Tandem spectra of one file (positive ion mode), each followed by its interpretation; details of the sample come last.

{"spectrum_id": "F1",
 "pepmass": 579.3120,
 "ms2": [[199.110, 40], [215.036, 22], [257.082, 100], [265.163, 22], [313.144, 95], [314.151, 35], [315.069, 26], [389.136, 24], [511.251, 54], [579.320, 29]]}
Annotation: Neutral losses: C5H8 to 511.251. Eluted at 9.1 min.

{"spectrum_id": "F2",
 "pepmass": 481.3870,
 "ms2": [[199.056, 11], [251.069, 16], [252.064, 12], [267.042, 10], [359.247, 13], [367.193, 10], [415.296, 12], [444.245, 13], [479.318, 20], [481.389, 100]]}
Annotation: Ion formula probably C27H54NaO5+. This ion alone may not settle the call. Eluted at 10.4 min.

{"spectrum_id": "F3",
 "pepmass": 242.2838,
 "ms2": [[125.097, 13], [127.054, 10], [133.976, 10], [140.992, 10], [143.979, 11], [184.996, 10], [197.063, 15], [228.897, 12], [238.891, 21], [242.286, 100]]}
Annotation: Ion formula probably C16H36N+. This scan alone may not settle the call. Eluted at 11.0 min.

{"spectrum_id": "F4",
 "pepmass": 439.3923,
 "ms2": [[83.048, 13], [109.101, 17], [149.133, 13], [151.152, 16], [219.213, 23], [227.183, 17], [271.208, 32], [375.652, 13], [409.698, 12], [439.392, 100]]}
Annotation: Small ions: 149.133 C11H17+, 109.101 C8H13+. Eluted at 11.3 min.

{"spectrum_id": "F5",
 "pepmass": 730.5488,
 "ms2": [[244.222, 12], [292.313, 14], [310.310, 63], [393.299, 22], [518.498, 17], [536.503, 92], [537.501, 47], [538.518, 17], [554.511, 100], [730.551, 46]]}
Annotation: Ion formula probably C40H76NO10+. Eluted at 11.4 min.

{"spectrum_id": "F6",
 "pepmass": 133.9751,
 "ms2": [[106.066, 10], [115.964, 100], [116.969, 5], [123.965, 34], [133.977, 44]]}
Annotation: Likely inorganic or metal-containing ion. This scan alone may not settle the call. Eluted at 12.6 min.

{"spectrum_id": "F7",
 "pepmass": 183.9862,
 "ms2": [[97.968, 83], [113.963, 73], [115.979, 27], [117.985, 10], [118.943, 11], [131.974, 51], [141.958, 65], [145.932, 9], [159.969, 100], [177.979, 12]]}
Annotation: Likely inorganic or metal-containing ion. Eluted at 15.0 min.

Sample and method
Source: Citrus sinensis
Acquired on: maXis 4G
Preparation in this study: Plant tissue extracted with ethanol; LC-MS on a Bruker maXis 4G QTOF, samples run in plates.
Hlb disease rating: 2.5
Strain: Valencia
Genotype: rootstock: Swingle
Material: Roots
Health: Unclassified
Project: UCR citrus Valencia Citron 2D leaf mapping
Accession: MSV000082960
